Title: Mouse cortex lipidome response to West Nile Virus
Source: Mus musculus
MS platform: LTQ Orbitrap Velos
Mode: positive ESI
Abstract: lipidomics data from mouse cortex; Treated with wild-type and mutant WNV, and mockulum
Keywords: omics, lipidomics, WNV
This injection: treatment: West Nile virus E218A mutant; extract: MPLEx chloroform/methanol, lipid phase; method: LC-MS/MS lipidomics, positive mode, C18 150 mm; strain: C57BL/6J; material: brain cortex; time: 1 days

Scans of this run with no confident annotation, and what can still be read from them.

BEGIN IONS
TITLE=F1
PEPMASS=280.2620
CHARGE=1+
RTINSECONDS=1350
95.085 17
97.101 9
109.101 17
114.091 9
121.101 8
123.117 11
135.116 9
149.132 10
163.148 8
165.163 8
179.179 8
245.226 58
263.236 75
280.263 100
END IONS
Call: Likely the lipid FA 18:2 amide (C18H33NO, [M+H]+). Estimated probability 0.80.
Peak assignments: 95.085 C7H11+; 97.101 C7H13+; 109.101 C8H13+; 114.091 C6H12NO+; 121.101 C9H13+; 123.117 C9H15+; 135.116 C10H15+; 149.132 C11H17+; 163.148 C12H19+; 165.163 C12H21+; 179.179 C13H23+; 245.226 C18H29+ (H2O + NH3 lost); 263.236 C18H31O+ (NH3 lost); 280.263 C18H34NO+ precursor

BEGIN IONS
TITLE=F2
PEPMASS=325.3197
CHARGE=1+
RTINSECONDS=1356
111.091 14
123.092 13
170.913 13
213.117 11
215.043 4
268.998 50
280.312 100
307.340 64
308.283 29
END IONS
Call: Best ion formula, uncertain: C20H41N2O+. This scan alone may not settle the call.

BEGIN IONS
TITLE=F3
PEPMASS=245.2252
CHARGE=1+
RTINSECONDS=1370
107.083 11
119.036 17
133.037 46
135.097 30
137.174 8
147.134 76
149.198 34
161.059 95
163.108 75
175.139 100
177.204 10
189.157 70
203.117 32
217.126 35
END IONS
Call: Ion formula C18H29+; adduct and structure open. This scan alone may not settle the call. Much of the strong signal is not assigned to this ion.

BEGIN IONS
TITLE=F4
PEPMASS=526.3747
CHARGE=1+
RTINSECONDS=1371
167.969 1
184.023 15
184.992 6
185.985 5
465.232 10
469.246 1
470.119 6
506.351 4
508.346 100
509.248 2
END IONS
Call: Ion formula C26H55NO7P+; adduct and structure open. What was isolated is the M+2 isotope of that ion.

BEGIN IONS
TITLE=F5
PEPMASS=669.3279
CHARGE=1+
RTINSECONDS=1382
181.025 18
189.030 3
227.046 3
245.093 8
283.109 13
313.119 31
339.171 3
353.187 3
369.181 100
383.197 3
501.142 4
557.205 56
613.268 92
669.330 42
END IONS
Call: Losses from the precursor: C4H8 to 613.268. Candidate ion formulas, none certain: C41H46N2NaO5+ (score 0.14, explains 100%).

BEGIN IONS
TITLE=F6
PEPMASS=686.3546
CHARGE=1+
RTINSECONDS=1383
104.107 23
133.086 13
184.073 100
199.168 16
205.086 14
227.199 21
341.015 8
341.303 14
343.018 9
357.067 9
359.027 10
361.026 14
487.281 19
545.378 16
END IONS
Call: Low-mass fragments fit 133.086 C6H13O3+, 104.107 C5H14NO+. Possible markers: 104.107 (choline).

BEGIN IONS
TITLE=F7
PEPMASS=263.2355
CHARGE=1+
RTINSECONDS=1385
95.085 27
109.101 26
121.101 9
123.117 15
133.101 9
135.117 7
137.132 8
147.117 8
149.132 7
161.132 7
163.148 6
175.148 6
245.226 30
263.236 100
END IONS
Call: Ion formula C18H31O+; adduct and structure open. Class: Fatty Acyls. Estimated probability 1.00.
Peak assignments: 95.085 C7H11+; 109.101 C8H13+; 121.101 C9H13+; 123.117 C9H15+; 133.101 C10H13+; 135.117 C10H15+; 137.132 C10H17+; 147.117 C11H15+; 149.132 C11H17+; 161.132 C12H17+; 163.148 C12H19+; 175.148 C13H19+ (C5H12O lost); 245.226 C18H29+ (H2O lost); 263.236 C18H31O+ precursor

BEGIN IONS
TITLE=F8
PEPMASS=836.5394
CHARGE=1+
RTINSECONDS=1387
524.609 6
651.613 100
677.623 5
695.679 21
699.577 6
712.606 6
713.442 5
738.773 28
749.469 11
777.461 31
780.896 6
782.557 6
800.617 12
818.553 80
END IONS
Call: Ion formula C46H79NO10P+; adduct and structure open. This scan alone may not settle the call.
